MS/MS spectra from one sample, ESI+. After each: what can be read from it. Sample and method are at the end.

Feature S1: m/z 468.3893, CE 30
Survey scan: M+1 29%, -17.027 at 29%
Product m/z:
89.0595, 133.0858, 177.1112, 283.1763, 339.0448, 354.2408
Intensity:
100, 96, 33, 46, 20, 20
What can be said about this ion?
Likely formula C24H50O7 ([M+NH4]+, ion C24H54NO7+). Likely class: Organooxygen compounds. RT = 25.0 min.
Possible structures for C24H50O7 [M+NH4]+ (probability): Hexaethylene glycol monododecyl ether, CCCCCCCCCCCCOCCOCCOCCOCCOCCOCCO 0.15; CCCCCCCCCCC(C)OCCOCCOCCOCCOCCOCCO (in silico) 0.05; CCCCCCCC(CCCC)OCCOCCOCCOCCOCCOCCO 0.04; other 0.76

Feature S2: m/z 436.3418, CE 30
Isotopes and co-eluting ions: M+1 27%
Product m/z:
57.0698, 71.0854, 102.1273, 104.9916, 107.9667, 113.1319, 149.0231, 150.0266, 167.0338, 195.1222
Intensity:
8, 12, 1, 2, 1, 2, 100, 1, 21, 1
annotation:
C4H9+, C5H11+, -, -, -, -, C8H5O3+, -, C8H7O4+, -
Annotation?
Likely formula C26H42O4 ([M+NH4]+, ion C26H46NO4+). RT = 24.9 min.
Possible structures for C26H42O4 [M+NH4]+ (probability): Dinonyl phthalate, CCCCCCCCCOC(=O)c1ccccc1C(=O)OCCCCCCCCC 0.11; Octyl decyl phthalate, CCCCCCCCCCOC(=O)c1ccccc1C(=O)OCCCCCCCC 0.05; 1-O-heptyl 2-O-undecyl benzene-1,2-dicarboxylate, CCCCCCCCCCCOC(=O)c1ccccc1C(=O)OCCCCCCC 0.04; bis(2-ethylheptyl) benzene-1,2-dicarboxylate, CCCCCC(CC)COC(=O)c1ccccc1C(=O)OCC(CC)CCCCC 0.03; other 0.77

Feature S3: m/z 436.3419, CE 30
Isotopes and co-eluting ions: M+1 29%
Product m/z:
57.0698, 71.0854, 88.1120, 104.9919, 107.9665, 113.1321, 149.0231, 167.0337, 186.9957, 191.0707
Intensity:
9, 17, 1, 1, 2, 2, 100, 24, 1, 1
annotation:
C4H9+, C5H11+, -, -, -, -, C8H5O3+, C8H7O4+, -, -
Best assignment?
Likely formula C26H42O4 ([M+NH4]+, ion C26H46NO4+). Likely class: Benzene and substituted derivatives. RT = 25.0 min.
Possible structures for C26H42O4 [M+NH4]+ (probability): Dinonyl phthalate, CCCCCCCCCOC(=O)c1ccccc1C(=O)OCCCCCCCCC 0.11; Octyl decyl phthalate, CCCCCCCCCCOC(=O)c1ccccc1C(=O)OCCCCCCCC 0.05; 1-O-heptyl 2-O-undecyl benzene-1,2-dicarboxylate, CCCCCCCCCCCOC(=O)c1ccccc1C(=O)OCCCCCCC 0.04; bis(2-ethylheptyl) benzene-1,2-dicarboxylate, CCCCCC(CC)COC(=O)c1ccccc1C(=O)OCC(CC)CCCCC 0.03; other 0.77

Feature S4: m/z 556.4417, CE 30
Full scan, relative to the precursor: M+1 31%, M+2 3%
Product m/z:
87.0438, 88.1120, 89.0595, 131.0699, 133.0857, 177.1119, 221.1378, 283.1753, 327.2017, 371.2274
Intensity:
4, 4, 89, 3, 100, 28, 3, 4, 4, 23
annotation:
C4H7O2+, -, C4H9O2+, -, C6H13O3+, C8H17O4+, -, -, -, C16H35O9+
What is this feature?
Tentatively Octaethylene glycol monododecyl ether, CCCCCCCCCCCCOCCOCCOCCOCCOCCOCCOCCOCCO or a related isomer (C28H58O9, [M+NH4]+). RT = 25.0 min.
Possible structures for C28H58O9 [M+NH4]+ (probability): Octaethylene glycol monododecyl ether, CCCCCCCCCCCCOCCOCCOCCOCCOCCOCCOCCOCCO 0.70; other 0.30

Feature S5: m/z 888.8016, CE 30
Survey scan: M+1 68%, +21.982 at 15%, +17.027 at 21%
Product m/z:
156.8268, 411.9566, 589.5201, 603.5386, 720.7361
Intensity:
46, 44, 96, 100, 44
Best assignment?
Composition C56H106NO6+; not identified further. RT = 25.0 min

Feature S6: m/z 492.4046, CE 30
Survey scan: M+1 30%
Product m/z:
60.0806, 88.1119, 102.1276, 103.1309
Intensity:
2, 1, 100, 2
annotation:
-, -, C6H16N+, -
What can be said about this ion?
Tentative composition C30H54NO4+. RT = 24.9 min

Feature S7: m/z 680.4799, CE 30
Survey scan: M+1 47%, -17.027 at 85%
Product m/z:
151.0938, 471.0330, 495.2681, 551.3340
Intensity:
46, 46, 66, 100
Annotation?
Tentative composition C42H67NO4P+. This scan alone may not settle the call. Some main peaks are unassigned, so the spectrum may be mixed. RT = 24.9 min

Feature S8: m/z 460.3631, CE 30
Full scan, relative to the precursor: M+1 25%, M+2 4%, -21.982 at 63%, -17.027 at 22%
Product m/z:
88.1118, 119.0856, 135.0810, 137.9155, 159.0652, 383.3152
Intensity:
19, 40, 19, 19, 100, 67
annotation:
-, C9H11+, C9H11O+, -, C7H11O4+, C23H43O4+ (loss of C2H7NO2)
Which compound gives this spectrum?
Tentative composition C25H50NO6+. RT = 24.9 min

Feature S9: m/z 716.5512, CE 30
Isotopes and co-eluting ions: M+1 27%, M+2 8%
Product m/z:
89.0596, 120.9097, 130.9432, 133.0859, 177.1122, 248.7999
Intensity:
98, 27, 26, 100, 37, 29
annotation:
C4H9O2+, -, -, C6H13O3+, C8H17O4+, -
Which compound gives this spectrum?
Tentatively CCCCCCCCCCCCCCOCCOCCOCCOCCOCCOCCOCCOCCOCCOCCOCCO or a related isomer (C36H74O12, [M+NH4]+). RT = 24.9 min.
Possible structures for C36H74O12 [M+NH4]+ (probability): CCCCCCCCCCCCCCOCCOCCOCCOCCOCCOCCOCCOCCOCCOCCOCCO 0.51; other 0.49

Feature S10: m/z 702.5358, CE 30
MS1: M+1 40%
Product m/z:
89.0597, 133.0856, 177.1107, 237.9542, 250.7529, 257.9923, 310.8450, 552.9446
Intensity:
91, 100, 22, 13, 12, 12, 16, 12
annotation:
C4H9O2+, C6H13O3+, -, -, -, -, -, -
What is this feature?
Tentative composition C35H76NO12+. This scan alone may not settle the call. RT = 25.0 min

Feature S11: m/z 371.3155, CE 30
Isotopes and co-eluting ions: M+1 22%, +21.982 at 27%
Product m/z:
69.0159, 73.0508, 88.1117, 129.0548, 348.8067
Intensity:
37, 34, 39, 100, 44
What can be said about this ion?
Composition C22H43O4+; not identified further. This scan alone may not settle the call. RT = 24.9 min

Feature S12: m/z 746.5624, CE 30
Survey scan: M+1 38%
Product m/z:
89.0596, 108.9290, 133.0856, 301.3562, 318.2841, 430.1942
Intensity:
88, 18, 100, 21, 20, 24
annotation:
C4H9O2+, -, C6H13O3+, -, -, -
Identity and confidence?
Tentative composition C37H80NO13+. RT = 25.0 min.
Possible structures for C37H76O13 [M+NH4]+ (probability): CCCCCCCCCCCCCOCCOCCOCCOCCOCCOCCOCCOCCOCCOCCOCCOCCO 0.10; other 0.90

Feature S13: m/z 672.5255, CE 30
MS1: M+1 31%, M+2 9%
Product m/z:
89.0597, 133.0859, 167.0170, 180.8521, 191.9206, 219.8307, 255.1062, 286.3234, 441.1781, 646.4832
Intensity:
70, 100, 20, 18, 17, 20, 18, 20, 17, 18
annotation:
C4H9O2+, C6H13O3+, -, -, -, -, C9H19O8+, -, -, -
What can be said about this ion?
Tentative composition C34H74NO11+. RT = 24.9 min.
Possible structures for C34H70O11 [M+NH4]+ (probability): CCCCCCCCCCCCCCOCCOCCOCCOCCOCCOCCOCCOCCOCCOCCO 0.17; other 0.83

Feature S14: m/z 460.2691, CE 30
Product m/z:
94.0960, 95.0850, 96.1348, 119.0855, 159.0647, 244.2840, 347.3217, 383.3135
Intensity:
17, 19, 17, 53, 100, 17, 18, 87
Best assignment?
Fragments with one fitting formula: 159.0647 C7H11O4+, 119.0855 C9H11+, 95.0850 C7H11+. No confident formula. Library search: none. The spectrum may be mixed. RT = 24.9 min

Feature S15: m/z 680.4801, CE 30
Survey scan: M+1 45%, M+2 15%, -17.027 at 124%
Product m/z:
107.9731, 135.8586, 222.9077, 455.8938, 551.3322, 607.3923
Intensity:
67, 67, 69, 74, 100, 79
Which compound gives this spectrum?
Tentative composition C42H67NO4P+. This scan alone may not settle the call. Some main peaks are unassigned, so the spectrum may be mixed. RT = 25.0 min

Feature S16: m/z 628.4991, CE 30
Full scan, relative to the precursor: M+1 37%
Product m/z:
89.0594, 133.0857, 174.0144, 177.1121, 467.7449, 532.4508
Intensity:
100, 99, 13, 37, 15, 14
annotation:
C4H9O2+, C6H13O3+, -, C8H17O4+, -, -
Best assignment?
Tentatively CCCCCCCCCCCCCCOCCOCCOCCOCCOCCOCCOCCOCCOCCO or a related isomer (C32H66O10, [M+NH4]+). RT = 25.0 min.
Possible structures for C32H66O10 [M+NH4]+ (probability): CCCCCCCCCCCCCCOCCOCCOCCOCCOCCOCCOCCOCCOCCO 0.64; other 0.36

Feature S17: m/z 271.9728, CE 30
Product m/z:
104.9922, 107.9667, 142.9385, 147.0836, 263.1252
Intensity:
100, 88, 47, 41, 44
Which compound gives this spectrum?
Probably not a sample metabolite as such: salt cluster ion, C4H6NO7Na4+. This scan alone may not settle the call. RT = 24.9 min

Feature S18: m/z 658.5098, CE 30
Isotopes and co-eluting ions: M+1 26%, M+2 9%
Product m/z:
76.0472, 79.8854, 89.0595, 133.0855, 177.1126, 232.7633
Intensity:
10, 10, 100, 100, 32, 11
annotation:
-, -, C4H9O2+, C6H13O3+, C8H17O4+, -
What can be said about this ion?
Likely formula C33H68O11 ([M+NH4]+, ion C33H72NO11+). RT = 24.9 min.
Possible structures for C33H68O11 [M+NH4]+ (probability): C13-Alcohol-10-ethoxylate, CCCCCCCCCCCCCOCCOCCOCCOCCOCCOCCOCCOCCOCCOCCO 0.23; CCCCCCCCCCCC(C)OCCOCCOCCOCCOCCOCCOCCOCCOCCOCCO 0.20; CC(C)CCCCCCCCCCOCCOCCOCCOCCOCCOCCOCCOCCOCCOCCO 0.05; other 0.52

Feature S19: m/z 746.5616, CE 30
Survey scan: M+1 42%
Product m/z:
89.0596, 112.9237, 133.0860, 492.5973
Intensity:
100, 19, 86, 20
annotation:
C4H9O2+, -, C6H13O3+, -
What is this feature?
Likely formula C37H76O13 ([M+NH4]+, ion C37H80NO13+). RT = 24.9 min.
Possible structures for C37H76O13 [M+NH4]+ (probability): CCCCCCCCCCCCCOCCOCCOCCOCCOCCOCCOCCOCCOCCOCCOCCOCCO 0.18; other 0.82

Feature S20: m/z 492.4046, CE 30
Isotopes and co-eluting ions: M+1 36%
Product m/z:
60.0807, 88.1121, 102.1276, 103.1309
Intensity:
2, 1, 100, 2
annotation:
-, -, C6H16N+, -
Which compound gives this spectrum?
Tentative composition C30H54NO4+. RT = 25.0 min

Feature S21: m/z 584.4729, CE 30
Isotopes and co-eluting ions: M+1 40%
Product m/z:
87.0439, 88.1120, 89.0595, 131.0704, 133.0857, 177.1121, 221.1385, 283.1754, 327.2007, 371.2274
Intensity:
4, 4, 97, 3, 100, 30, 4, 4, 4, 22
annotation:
C4H7O2+, -, C4H9O2+, -, C6H13O3+, C8H17O4+, -, -, C14H31O8+, C16H35O9+
Best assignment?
Tentatively CCCCCCCCCCCCCCOCCOCCOCCOCCOCCOCCOCCOCCO or a related isomer (C30H62O9, [M+NH4]+). Likely class: Organooxygen compounds. RT = 25.0 min.
Possible structures for C30H62O9 [M+NH4]+ (probability): CCCCCCCCCCCCCCOCCOCCOCCOCCOCCOCCOCCOCCO 0.60; other 0.40

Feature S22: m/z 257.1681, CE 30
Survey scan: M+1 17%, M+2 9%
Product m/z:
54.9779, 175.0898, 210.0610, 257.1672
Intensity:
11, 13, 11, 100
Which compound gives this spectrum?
Tentative composition C13H25N2OS+. This scan alone may not settle the call. RT = 25.0 min

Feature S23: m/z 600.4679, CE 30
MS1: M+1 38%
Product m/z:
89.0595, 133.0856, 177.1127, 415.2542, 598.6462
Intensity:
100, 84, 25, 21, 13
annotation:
C4H9O2+, C6H13O3+, C8H17O4+, C18H39O10+, -
What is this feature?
Likely Polidocanol, CCCCCCCCCCCCOCCOCCOCCOCCOCCOCCOCCOCCOCCO or a close isomer (C30H62O10, [M+NH4]+). RT = 24.9 min.
Possible structures for C30H62O10 [M+NH4]+ (probability): Polidocanol, CCCCCCCCCCCCOCCOCCOCCOCCOCCOCCOCCOCCOCCO 0.72; other 0.28

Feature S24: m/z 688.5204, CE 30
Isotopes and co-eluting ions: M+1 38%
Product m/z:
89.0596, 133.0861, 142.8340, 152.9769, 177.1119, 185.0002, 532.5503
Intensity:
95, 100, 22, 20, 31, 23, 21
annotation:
C4H9O2+, C6H13O3+, -, -, C8H17O4+, -, -
What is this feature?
Tentatively CCCCCCCCCCCCOCCOCCOCCOCCOCCOCCOCCOCCOCCOCCOCCO or a related isomer (C34H70O12, [M+NH4]+). RT = 24.9 min.
Possible structures for C34H70O12 [M+NH4]+ (probability): CCCCCCCCCCCCOCCOCCOCCOCCOCCOCCOCCOCCOCCOCCOCCO 0.66; other 0.34

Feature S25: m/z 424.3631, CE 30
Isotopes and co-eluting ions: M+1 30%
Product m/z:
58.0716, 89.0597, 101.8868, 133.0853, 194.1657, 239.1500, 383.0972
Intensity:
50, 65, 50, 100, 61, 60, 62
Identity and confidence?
Likely Laureth-5, CCCCCCCCCCCCOCCOCCOCCOCCOCCO or a close isomer (C22H46O6, [M+NH4]+). RT = 24.9 min.
Possible structures for C22H46O6 [M+NH4]+ (probability): Laureth-5, CCCCCCCCCCCCOCCOCCOCCOCCOCCO 0.71; other 0.29

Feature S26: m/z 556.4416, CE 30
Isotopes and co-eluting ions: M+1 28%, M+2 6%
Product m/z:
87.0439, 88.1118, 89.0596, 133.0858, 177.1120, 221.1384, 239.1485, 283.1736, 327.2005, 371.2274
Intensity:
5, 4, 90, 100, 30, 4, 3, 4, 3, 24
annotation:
C4H7O2+, -, C4H9O2+, C6H13O3+, C8H17O4+, C10H21O5+, -, -, -, C16H35O9+
Best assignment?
Likely Octaethylene glycol monododecyl ether, CCCCCCCCCCCCOCCOCCOCCOCCOCCOCCOCCOCCO or a close isomer (C28H58O9, [M+NH4]+). RT = 24.9 min.
Possible structures for C28H58O9 [M+NH4]+ (probability): Octaethylene glycol monododecyl ether, CCCCCCCCCCCCOCCOCCOCCOCCOCCOCCOCCOCCO 0.74; other 0.26

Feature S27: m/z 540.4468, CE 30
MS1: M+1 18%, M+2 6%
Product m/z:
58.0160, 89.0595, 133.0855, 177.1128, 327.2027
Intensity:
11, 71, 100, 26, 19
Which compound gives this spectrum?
Tentatively CCCCCCCCCCCCCCOCCOCCOCCOCCOCCOCCOCCO or a related isomer (C28H58O8, [M+NH4]+). RT = 25.0 min.
Possible structures for C28H58O8 [M+NH4]+ (probability): CCCCCCCCCCCCCCOCCOCCOCCOCCOCCOCCOCCO 0.60; other 0.40

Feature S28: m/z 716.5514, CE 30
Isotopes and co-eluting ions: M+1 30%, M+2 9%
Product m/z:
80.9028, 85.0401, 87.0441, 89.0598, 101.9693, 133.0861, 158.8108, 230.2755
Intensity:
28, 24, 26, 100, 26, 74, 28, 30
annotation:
-, -, C4H7O2+, C4H9O2+, -, C6H13O3+, -, -
Annotation?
Tentative composition C36H78NO12+. RT = 25.0 min

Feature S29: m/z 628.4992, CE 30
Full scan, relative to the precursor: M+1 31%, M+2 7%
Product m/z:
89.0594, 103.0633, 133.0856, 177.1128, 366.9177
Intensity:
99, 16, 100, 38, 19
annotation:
C4H9O2+, -, C6H13O3+, C8H17O4+, -
Best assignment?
Likely formula C32H66O10 ([M+NH4]+, ion C32H70NO10+). RT = 24.9 min.
Possible structures for C32H66O10 [M+NH4]+ (probability): CCCCCCCCCCCCCCOCCOCCOCCOCCOCCOCCOCCOCCOCCO 0.26; CCCCCCCCOCCOCCOCCOCCOCCOCCOCCOCCOCCOCCCCCC 0.05; CCCCCCCOCCOCCOCCOCCOCCOCCOCCOCCOCCOCCCCCCC 0.04; other 0.65

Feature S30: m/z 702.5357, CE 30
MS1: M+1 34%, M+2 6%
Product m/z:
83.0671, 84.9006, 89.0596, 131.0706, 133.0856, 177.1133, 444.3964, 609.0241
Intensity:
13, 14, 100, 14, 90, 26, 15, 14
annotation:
-, -, C4H9O2+, C6H11O3+, C6H13O3+, -, -, -
Identity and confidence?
Tentative composition C35H76NO12+. RT = 24.9 min.
Possible structures for C35H72O12 [M+NH4]+ (probability): CCCCCCCCCCCCCOCCOCCOCCOCCOCCOCCOCCOCCOCCOCCOCCO 0.41; other 0.59

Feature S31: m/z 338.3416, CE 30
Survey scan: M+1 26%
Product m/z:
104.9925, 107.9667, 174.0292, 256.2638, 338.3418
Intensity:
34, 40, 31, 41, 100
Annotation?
Tentative composition C22H44NO+. RT = 24.9 min

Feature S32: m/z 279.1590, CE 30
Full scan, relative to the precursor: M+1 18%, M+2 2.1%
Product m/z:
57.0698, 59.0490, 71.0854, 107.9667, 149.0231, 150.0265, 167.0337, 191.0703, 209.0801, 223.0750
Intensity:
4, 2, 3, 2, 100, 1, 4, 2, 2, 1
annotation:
C4H9+, -, -, -, C8H5O3+, -, -, -, -, -
What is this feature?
[M+H]+ of C16H22O4; best candidate, uncertain: MEHP, CCCCC(CC)COC(=O)c1ccccc1C(=O)O. RT = 24.9 min.
Possible structures for C16H22O4 [M+H]+ (probability): MEHP, CCCCC(CC)COC(=O)c1ccccc1C(=O)O 0.66; Octyl hydrogen phthalate, CCCCCCCCOC(=O)c1ccccc1C(=O)O 0.04; other 0.30

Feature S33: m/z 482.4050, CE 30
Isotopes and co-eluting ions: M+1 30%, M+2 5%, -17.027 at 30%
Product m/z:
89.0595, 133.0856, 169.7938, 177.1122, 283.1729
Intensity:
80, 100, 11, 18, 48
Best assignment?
Tentatively CCCCCCCCCCCCCOCCOCCOCCOCCOCCOCCO or a related isomer (C25H52O7, [M+NH4]+). RT = 24.9 min.
Possible structures for C25H52O7 [M+NH4]+ (probability): CCCCCCCCCCCCCOCCOCCOCCOCCOCCOCCO 0.32; other 0.68

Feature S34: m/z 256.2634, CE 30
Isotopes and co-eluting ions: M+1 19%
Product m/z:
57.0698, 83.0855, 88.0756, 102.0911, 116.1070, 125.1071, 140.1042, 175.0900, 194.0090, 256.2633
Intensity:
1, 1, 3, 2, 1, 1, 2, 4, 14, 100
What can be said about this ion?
Tentative composition C16H34NO+. RT = 25.0 min

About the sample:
Source: Caenorhabditis elegans
MS platform: Thermo Orbitrap ID-X Tribrid
Study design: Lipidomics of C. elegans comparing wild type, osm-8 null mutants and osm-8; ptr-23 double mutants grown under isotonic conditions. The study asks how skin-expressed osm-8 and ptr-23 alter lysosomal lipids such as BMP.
Sample: time: day 1 adult; genotype: wild type; method: positive mode lipidomics, C18; medium: NGM plates with OP50, 51 mM NaCl; material: whole worms (day 1 adults)
Title: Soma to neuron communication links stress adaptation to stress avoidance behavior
